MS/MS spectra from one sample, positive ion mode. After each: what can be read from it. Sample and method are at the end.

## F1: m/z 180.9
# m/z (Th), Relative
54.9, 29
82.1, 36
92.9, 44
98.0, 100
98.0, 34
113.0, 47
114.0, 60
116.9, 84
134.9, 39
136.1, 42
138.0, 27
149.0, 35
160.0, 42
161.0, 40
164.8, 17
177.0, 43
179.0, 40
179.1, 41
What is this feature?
Reads as inorganic or metal-containing ion. tR 153 s.

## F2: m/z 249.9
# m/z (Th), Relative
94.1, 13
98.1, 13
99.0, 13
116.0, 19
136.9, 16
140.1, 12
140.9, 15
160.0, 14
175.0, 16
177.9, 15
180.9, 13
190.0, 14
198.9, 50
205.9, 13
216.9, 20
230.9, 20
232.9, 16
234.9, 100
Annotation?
Reads as inorganic or metal-containing ion. tR 159 s.

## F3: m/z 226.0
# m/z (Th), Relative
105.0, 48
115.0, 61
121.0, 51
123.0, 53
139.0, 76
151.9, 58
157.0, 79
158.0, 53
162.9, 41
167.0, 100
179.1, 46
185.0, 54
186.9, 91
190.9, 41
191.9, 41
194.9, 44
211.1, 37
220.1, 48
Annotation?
Reads as inorganic or metal-containing ion. tR 163 s.

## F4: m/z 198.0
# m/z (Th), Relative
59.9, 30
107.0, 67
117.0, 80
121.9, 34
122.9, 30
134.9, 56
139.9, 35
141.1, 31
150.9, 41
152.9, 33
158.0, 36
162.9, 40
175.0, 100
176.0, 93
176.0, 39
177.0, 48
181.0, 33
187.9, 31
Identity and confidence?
Reads as inorganic or metal-containing ion. tR 179 s.

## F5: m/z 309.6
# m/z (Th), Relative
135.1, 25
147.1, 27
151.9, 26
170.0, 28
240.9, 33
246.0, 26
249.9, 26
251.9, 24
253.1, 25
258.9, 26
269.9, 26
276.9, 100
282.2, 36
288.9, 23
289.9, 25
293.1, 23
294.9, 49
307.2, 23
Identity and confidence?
Reads as inorganic or metal-containing ion. tR 249 s.

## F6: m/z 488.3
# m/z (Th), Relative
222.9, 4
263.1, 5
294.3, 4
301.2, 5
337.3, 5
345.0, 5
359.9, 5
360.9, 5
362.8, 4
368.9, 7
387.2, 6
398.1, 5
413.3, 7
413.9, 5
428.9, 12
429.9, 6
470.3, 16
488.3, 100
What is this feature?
Best ion formula, uncertain: C26H43NNaO6+. Another ion of the same compound would help confirm this. tR 275 s.

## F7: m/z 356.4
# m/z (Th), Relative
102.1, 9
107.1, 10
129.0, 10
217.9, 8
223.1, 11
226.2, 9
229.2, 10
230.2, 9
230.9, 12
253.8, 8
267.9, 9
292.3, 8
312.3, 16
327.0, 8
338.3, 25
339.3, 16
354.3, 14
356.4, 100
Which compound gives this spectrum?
Best ion formula, uncertain: C22H46NO2+. A better scan would help confirm this. tR 344 s.

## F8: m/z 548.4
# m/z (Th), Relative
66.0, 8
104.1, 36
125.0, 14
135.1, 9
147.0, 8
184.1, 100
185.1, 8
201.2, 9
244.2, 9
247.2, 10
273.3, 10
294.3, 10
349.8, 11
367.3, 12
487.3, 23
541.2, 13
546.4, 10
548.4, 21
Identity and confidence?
A weak lead: LPC 20:2, C28H54NO7P, [M+H]+. tR 399 s.

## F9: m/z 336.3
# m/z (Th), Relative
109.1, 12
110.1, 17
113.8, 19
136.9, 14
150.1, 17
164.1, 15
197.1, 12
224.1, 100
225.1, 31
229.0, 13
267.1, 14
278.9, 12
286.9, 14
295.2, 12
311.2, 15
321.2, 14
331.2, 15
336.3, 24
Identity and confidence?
Best ion formula, uncertain: C20H34NO3+. tR 443 s.

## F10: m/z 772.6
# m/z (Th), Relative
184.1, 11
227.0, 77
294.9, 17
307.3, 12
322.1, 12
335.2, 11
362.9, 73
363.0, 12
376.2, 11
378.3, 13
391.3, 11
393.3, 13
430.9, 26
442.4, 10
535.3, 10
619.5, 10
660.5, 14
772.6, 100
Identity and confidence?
Best ion formula, uncertain: C43H83NO8P+. tR 653 s.

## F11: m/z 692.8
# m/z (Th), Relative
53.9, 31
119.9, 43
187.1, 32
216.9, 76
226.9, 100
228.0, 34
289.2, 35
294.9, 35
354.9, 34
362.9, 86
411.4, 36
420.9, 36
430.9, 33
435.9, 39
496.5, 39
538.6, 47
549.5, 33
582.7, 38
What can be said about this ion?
Reads as inorganic or metal-containing ion. tR 716 s.

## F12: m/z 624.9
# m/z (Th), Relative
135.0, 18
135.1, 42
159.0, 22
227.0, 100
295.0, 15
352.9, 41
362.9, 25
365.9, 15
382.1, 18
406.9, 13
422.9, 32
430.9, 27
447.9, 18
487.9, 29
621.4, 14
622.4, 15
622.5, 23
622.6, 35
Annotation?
Reads as inorganic or metal-containing ion. tR 774 s.

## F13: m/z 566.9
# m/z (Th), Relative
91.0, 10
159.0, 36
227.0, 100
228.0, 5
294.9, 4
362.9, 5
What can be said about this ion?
Reads as inorganic or metal-containing ion. tR 779 s.

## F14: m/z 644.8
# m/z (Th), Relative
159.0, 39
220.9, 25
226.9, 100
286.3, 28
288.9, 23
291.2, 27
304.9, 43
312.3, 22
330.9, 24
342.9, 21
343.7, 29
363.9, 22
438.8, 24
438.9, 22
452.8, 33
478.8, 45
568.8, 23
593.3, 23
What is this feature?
Reads as inorganic or metal-containing ion. tR 794 s.

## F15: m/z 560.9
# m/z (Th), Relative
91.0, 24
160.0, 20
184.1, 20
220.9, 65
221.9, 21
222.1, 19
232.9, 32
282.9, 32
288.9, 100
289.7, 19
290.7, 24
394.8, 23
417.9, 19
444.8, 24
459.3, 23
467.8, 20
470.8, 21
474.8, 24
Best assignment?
Reads as inorganic or metal-containing ion. tR 795 s.

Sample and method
Source given for the study: Bryozoan and Tunicates
Instrument: maXis
Preparation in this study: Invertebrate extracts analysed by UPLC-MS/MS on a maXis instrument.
Study design: Extracts of bryozoan and tunicate invertebrates from a reef were profiled by UPLC-MS/MS for molecular networking.
Method: UPLC-MS/MS, maXis
Material: invertebrate extract (bryozoan or tunicate)
Data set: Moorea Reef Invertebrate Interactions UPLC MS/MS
